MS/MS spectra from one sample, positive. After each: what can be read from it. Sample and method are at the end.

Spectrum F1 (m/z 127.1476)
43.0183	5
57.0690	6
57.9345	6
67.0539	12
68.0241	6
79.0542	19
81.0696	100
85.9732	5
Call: Ion formula C9H19+; adduct and structure open. Much of the strong signal is not assigned to this ion. Eluted at 2939 s.

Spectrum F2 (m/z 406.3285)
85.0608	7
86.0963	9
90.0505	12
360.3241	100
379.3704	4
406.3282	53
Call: Mass differences fit CH2O2 to 360.3241. Formula candidates: C25H44NO3+ (54% of fragment height). Top candidate: [M+H]+ of C25H43NO3. If C25H44NO3+: main product ions: 360.3241 C24H42NO+, 86.0963 C5H12N+. Eluted at 2997 s.

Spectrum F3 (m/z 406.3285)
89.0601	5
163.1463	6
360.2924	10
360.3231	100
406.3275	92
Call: Mass differences fit CH2O2 to 360.3231. Fragments with one fitting formula: 89.0601 C4H9O2+. Eluted at 3067 s.

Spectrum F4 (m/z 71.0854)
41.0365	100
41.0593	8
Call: Ion formula probably C5H11+. May be an in-source fragment. Much of the strong signal is not assigned to this ion. Eluted at 3163 s.

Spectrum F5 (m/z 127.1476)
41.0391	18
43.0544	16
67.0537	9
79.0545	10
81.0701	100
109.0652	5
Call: Ion formula C9H19+; adduct and structure open. Much of the strong signal is not assigned to this ion. Eluted at 3176 s.

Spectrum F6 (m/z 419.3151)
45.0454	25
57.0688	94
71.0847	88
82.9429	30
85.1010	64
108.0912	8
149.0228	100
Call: Fragments with one fitting formula: 85.1010 C6H13+, 71.0847 C5H11+, 57.0688 C4H9+. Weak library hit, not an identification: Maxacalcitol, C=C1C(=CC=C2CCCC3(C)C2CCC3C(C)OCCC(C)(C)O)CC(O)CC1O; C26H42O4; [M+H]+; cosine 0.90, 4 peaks. Eluted at 3055 s.

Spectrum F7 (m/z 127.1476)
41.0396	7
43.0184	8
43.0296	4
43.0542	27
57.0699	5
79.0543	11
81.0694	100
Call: Ion formula C9H19+; adduct and structure open. Much of the strong signal is not assigned to this ion. Eluted at 3074 s.

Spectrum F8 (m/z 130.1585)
41.0391	12	C3H5+
57.0710	100	C4H9+
60.9301	22
61.9276	5
74.0970	10	C4H12N+
112.0752	8
113.0840	6
Call: Ion formula C8H20N+; adduct and structure open. Class: Organonitrogen compounds. This scan alone may not settle the call. Eluted at 3020 s.

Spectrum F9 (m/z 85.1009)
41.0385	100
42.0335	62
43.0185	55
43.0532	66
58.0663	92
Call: Ion formula C6H13+; adduct and structure open. Much of the strong signal is not assigned to this ion. Eluted at 3075 s.

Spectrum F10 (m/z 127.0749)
41.0390	17	C3H5+
43.0184	8	C2H3O+
43.0280	6
43.0544	9	C3H7+
53.0389	19	C4H5+
57.9343	6
77.0362	4
79.0536	29	C6H7+
81.0697	100	C6H9+
85.0519	12
85.0630	8
Call: C7H11O2+; most likely C7H10O2 as [M+H]+. No structure assigned. Eluted at 2959 s.

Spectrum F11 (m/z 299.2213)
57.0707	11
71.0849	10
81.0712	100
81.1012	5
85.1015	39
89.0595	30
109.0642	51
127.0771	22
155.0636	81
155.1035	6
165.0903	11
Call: Ion formula probably C17H31O4+. Eluted at 3062 s.

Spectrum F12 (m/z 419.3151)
57.0702	88	C4H9+
71.0848	100	C5H11+
85.1001	62	C6H13+
133.0995	46
149.0249	42
220.1264	13
231.1191	25
249.1838	11	C16H25O2+
265.1031	19
364.7408	8
380.8303	15
Call: Ion formula probably C26H43O4+. The call may need more than this one scan. Eluted at 3134 s.

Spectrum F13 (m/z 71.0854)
41.0380	100	C3H5+
43.0549	89	C3H7+
43.0853	9
43.2002	6
53.0395	53
Call: Ion formula C5H11+; adduct and structure open. Eluted at 3094 s.

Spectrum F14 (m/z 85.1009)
41.0386	65	C3H5+
43.0544	100	C3H7+
56.9446	59
68.0492	50
68.0750	6
Call: Ion formula probably C6H13+. Eluted at 3184 s.

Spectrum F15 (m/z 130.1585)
41.0390	16	C3H5+
57.0708	100	C4H9+
74.0984	22
84.0787	20
102.0337	41
130.1596	14	C8H20N+ (precursor)
Call: Ion formula C8H20N+; adduct and structure open. Class: Organonitrogen compounds. This scan alone may not settle the call. Eluted at 3086 s.

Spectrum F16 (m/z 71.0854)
41.0380	47	C3H5+
41.7612	7
43.0549	100	C3H7+
43.0731	6
Call: Ion formula C5H11+; adduct and structure open. Eluted at 3120 s.

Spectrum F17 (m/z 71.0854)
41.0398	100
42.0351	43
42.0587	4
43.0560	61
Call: Ion formula C5H11+; adduct and structure open. May be an in-source fragment. Eluted at 2994 s.

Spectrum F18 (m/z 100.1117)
44.0112	27
44.0491	100	C2H6N+
55.0547	77	C4H7+
56.0480	52
72.0804	70	C4H10N+
Call: C6H14N+; most likely C6H13N as [M+H]+. No structure assigned. Eluted at 3202 s.

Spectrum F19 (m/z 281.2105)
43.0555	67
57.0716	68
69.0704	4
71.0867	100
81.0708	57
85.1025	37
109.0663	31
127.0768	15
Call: Fragments with one fitting formula: 81.0708 C6H9+, 71.0867 C5H11+. Eluted at 2952 s.

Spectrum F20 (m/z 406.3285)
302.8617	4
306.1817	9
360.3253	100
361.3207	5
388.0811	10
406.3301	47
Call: Mass differences fit CH2O2 to 360.3253. Formula candidates: C25H44NO3+ (35% of fragment height). Eluted at 3131 s.

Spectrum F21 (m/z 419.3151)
43.0537	26	C3H7+
57.0692	30	C4H9+
71.0860	100	C5H11+
85.1008	12	C6H13+
149.0225	47	C8H5O3+
166.0844	23
250.1765	11
355.8577	6
Call: [M+H]+ of C26H42O4; a weak lead is Diisononyl phthalate, CC(C)CCCCCCOC(=O)c1ccccc1C(=O)OCCCCCCC(C)C or something close to it. Class: Benzene and substituted derivatives. Eluted at 2940 s.
Chance of each structure for C26H42O4 [M+H]+: 0.69 Diisononyl phthalate, CC(C)CCCCCCOC(=O)c1ccccc1C(=O)OCCCCCCC(C)C; 0.08 Bis(3,5,5-trimethylhexyl) phthalate, CC(CCOC(=O)c1ccccc1C(=O)OCCC(C)CC(C)(C)C)CC(C)(C)C; 0.23 none of these

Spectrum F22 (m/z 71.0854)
41.0376	100	C3H5+
41.0635	6
42.0349	21
43.0539	68	C3H7+
Call: Ion formula C5H11+; adduct and structure open. Eluted at 3030 s.

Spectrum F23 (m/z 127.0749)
41.0387	14	C3H5+
43.0175	8	C2H3O+
43.0547	35	C3H7+
55.0531	8
57.9331	4
65.0398	12
79.0537	47	C6H7+
81.0695	100	C6H9+
85.0485	5
98.9572	11
Call: C7H11O2+; most likely C7H10O2 as [M+H]+. No structure assigned. Eluted at 3106 s.

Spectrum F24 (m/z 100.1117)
41.0400	67
44.0491	36	C2H6N+
55.0538	41	C4H7+
55.0761	5
72.0815	93	C4H10N+
72.9243	6
83.0841	100
83.1133	9
100.1123	67	C6H14N+ (precursor)
Call: C6H14N+; most likely C6H13N as [M+H]+. No structure assigned. This scan alone may not settle the call. Eluted at 3027 s.

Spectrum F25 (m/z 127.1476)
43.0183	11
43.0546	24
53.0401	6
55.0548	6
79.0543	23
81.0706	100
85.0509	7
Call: Ion formula C9H19+; adduct and structure open. Much of the strong signal is not assigned to this ion. Eluted at 3039 s.

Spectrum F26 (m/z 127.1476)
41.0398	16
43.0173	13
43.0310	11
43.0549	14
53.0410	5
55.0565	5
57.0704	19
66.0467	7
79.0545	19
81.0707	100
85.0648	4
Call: Ion formula probably C9H19+. The call may need more than this one scan. Much of the strong signal is not assigned to this ion. Eluted at 2972 s.

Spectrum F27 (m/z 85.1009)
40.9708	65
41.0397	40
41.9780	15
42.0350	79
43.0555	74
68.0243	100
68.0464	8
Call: Ion formula C6H13+; adduct and structure open. This scan alone may not settle the call. Much of the strong signal is not assigned to this ion. Eluted at 2972 s.

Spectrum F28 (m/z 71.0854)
41.0386	54	C3H5+
42.0336	11
43.0543	100	C3H7+
Call: Ion formula C5H11+; adduct and structure open. Eluted at 3196 s.

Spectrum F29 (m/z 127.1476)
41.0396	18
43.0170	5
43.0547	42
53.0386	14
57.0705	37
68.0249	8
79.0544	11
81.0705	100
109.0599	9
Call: Ion formula C9H19+; adduct and structure open. Eluted at 3109 s.

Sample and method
Species: Homo sapiens
Mass spectrometer: 6545 Q-TOF LC/MS
Run details: blank injection
Data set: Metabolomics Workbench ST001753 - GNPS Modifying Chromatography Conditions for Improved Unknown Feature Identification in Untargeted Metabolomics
Keywords: GNPS
